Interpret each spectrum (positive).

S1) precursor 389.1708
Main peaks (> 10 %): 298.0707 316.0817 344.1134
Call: Ion formula probably C20H25N2O6+. Eluted at 5.4 min.
Fragment ions: 344.1134 C18H18NO6+ (C2H7N lost); 316.0817 C16H14NO6+ (C4H11N lost)

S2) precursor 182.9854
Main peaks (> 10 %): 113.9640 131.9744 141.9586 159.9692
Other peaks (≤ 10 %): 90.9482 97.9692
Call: Reads as inorganic or metal-containing ion. Eluted at 5.4 min.

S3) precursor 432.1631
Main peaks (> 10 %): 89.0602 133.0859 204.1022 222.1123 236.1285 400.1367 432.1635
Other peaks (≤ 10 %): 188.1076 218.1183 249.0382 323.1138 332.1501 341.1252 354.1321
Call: C20H27NNaO8+; most likely C20H27NO8 as [M+Na]+. No structure assigned. This ion alone may not settle the call. Eluted at 5.4 min.
Fragment ions: 432.1635 precursor; 400.1367 C19H23NNaO7+ (CH4O lost); 354.1321 C18H21NNaO5+ (C2H6O3 lost); 332.1501 C18H22NO5+ (C2H5NaO3 lost); 323.1138 C16H19O7+ (C4H8NNaO lost); 249.0382 C10H10NaO6+ (C10H17NO2 lost); 236.1285 C13H18NO3+ (C7H9NaO5 lost); 222.1123 C12H16NO3+; 218.1183 C13H16NO2+; 204.1022 C12H14NO2+; 188.1076 C12H14NO+; 133.0859 C6H13O3+; 89.0602 C4H9O2+

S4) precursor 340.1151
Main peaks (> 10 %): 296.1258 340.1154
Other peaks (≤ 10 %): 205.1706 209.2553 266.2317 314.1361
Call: C17H19NNaO5+; most likely C17H19NO5 as [M+Na]+. No structure assigned. This ion alone may not settle the call. Eluted at 5.4 min.
Fragment ions: 340.1154 precursor; 296.1258 C16H19NNaO3+ (CO2 lost)

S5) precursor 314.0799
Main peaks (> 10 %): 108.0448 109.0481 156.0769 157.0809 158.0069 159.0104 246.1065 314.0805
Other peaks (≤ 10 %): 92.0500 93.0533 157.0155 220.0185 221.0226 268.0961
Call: By mass alone: 156.0769 C6H10N3O2+, 108.0448 C6H6NO+, 92.0500 C6H6N+. Eluted at 5.4 min.

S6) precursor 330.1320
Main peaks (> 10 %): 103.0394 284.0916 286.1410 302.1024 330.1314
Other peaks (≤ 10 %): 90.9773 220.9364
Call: Neutral losses: C2H6O to 284.0916. By mass alone: 103.0394 C4H7O3+. Eluted at 5.4 min.

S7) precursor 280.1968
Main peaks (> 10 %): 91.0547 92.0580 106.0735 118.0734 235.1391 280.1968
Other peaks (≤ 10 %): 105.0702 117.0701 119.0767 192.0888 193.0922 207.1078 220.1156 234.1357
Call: Neutral losses: C2H7N to 235.1391. Eluted at 5.7 min.

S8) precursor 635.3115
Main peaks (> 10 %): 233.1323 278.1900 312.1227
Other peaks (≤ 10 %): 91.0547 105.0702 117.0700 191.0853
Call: By mass alone: 117.0700 C9H9+, 105.0702 C8H9+, 91.0547 C7H7+. Ranked ion formulas (unconfirmed): C39H43N2O6+, score 0.41. Eluted at 5.8 min.

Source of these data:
Mass spectrometer: Q Exactive
Preparation in this study: PPL solid-phase extracts of seawater, native spray infusion with iron addition, Q Exactive mass spectrometer.
Run type: pooled QC
Method: native spray with iron addition, Q Exactive
Project: CCE 2017 Functional Metabolomics (Native Spray - Iron Addition)
